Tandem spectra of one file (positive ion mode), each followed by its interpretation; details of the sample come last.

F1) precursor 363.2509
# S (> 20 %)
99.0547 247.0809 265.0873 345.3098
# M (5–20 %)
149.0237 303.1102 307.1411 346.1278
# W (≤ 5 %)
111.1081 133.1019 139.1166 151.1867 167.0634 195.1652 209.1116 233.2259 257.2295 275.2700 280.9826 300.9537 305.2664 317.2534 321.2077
Ion formula C22H35O4+; adduct and structure open. A better scan would help confirm this. Some main peaks are unassigned, so the spectrum may be mixed. Eluted at 79.6 min.

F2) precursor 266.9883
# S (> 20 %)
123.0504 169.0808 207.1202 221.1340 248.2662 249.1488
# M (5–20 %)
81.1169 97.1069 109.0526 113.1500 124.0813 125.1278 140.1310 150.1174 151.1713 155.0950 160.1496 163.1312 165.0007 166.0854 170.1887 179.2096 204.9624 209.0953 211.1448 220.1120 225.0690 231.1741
Reads as inorganic or metal-containing ion. A better scan would help confirm this. Eluted at 79.7 min.

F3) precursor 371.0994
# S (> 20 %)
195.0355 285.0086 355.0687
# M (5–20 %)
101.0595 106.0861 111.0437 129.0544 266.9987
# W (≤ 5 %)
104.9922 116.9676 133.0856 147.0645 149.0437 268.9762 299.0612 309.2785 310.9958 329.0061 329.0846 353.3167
Reads as siloxane background ion. Eluted at 79.7 min.

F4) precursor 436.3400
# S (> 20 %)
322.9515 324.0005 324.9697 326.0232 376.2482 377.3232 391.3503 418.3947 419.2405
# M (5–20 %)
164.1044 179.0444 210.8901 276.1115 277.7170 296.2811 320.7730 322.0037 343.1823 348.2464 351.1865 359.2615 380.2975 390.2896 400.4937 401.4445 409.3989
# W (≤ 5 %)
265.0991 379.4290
Ion formula probably C26H46NO4+. A better scan would help confirm this. Some main peaks are unassigned, so the spectrum may be mixed. Eluted at 79.7 min.

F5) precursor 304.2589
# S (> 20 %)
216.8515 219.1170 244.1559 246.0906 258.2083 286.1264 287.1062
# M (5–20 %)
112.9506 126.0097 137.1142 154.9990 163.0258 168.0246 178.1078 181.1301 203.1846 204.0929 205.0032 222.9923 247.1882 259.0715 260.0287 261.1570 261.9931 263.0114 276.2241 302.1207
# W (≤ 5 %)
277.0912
Ion formula C18H35NNaO+; adduct and structure open. Another ion of the same compound would help confirm this. Some main peaks are unassigned, so the spectrum may be mixed. Eluted at 79.8 min.

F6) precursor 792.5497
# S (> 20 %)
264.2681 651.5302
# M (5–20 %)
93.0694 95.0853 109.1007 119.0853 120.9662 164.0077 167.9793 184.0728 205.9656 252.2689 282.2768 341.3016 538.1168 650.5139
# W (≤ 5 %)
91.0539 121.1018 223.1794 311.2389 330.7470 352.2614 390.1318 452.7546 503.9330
Ion formula C45H79NO8P+; adduct and structure open. Eluted at 79.8 min.

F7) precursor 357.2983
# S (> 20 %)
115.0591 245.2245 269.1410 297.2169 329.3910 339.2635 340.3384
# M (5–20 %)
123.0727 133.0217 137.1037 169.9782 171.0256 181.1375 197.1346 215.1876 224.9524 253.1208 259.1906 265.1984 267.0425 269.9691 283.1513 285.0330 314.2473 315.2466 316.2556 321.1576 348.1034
Ion formula probably C21H41O4+. Some main peaks are unassigned, so the spectrum may be mixed. Eluted at 79.9 min.

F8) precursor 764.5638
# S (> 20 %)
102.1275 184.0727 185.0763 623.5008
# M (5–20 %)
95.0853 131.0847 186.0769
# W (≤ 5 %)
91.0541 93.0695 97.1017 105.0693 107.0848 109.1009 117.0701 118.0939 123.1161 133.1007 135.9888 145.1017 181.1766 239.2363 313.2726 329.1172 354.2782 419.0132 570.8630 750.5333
Small ions: 131.0847 C10H11+, 102.1275 C6H16N+, 95.0853 C7H11+. Formula: undetermined. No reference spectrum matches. Eluted at 80.0 min.

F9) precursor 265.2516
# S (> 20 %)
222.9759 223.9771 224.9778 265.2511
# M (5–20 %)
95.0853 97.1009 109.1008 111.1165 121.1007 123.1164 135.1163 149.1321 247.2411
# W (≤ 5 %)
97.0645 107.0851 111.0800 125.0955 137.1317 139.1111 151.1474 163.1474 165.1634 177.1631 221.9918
Ion formula C18H33O+; adduct and structure open. Some main peaks are unassigned, so the spectrum may be mixed. Eluted at 80.0 min.

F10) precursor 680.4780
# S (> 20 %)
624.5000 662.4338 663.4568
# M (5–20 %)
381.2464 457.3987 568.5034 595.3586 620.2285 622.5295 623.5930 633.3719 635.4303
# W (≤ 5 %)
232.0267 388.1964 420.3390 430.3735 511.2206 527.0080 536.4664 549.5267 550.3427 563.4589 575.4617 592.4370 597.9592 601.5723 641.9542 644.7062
Ion formula probably C42H67NO4P+. Another ion of the same compound would help confirm this. Eluted at 80.1 min.

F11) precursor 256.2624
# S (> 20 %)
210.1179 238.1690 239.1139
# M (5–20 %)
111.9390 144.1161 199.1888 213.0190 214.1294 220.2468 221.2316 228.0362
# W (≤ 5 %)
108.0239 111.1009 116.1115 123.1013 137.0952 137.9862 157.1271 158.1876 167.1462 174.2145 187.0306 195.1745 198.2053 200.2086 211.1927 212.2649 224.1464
Ion formula probably C16H34NO+. Some main peaks are unassigned, so the spectrum may be mixed. Eluted at 80.1 min.

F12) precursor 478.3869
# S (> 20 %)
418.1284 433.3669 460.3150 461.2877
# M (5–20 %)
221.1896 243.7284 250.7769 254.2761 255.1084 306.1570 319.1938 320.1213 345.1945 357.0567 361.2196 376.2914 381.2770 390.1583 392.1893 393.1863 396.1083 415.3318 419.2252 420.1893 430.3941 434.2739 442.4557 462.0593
Ion formula probably C29H52NO4+. Eluted at 80.2 min.

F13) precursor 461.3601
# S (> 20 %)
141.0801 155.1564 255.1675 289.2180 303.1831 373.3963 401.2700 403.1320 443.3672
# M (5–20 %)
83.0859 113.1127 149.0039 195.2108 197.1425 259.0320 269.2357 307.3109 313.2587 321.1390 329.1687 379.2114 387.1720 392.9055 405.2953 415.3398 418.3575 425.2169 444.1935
Ion formula probably C29H49O4+. A better scan would help confirm this. Eluted at 80.3 min.

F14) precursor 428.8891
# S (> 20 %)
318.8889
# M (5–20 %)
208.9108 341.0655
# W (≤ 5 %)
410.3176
Ion formula C9H16Cl6O4P+; adduct and structure open. A better scan would help confirm this. Eluted at 80.3 min.

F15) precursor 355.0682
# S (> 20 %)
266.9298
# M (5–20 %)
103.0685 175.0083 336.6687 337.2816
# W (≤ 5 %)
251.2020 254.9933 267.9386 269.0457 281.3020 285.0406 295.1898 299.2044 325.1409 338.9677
Reads as siloxane background ion. A better scan would help confirm this. Eluted at 80.3 min.

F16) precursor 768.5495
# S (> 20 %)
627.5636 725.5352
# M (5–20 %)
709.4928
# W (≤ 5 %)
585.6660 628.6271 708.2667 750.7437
Ion formula probably C43H79NO8P+. A better scan would help confirm this. Eluted at 80.4 min.
Peaks:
- 725.5352 = C41H76NO7P+•

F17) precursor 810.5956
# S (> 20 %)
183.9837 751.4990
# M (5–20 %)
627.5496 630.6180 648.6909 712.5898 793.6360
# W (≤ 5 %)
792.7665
Ion formula probably C46H85NO8P+. Some main peaks are unassigned, so the spectrum may be mixed. Eluted at 80.5 min.

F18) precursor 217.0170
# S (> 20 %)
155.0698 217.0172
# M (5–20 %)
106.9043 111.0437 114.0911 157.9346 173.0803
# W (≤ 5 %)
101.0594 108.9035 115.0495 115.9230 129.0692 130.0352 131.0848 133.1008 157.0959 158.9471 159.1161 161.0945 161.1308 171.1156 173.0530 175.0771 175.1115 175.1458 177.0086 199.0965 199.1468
Small ions: 111.0437 C6H7O2+. Formula: undetermined. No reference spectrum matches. Eluted at 80.5 min.

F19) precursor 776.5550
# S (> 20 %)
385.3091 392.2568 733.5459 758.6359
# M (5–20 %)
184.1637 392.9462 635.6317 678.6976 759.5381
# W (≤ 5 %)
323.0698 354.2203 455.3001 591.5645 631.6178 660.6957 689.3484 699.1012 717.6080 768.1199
Ion formula probably C45H79NO7P+. A better scan would help confirm this. Eluted at 80.5 min.
Peaks:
- 385.3091 = C26H41O2+

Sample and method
Sample origin: Mus musculus
Acquired on: LTQ Orbitrap Velos
Run details: strain: C57BL/6J; material: brain cortex; extract: MPLEx chloroform/methanol, lipid phase; treatment: mock (PBS); method: LC-MS/MS lipidomics, positive mode, C18 150 mm; time: 6 days
Project: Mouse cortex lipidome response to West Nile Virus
Keywords: omics, lipidomics, WNV
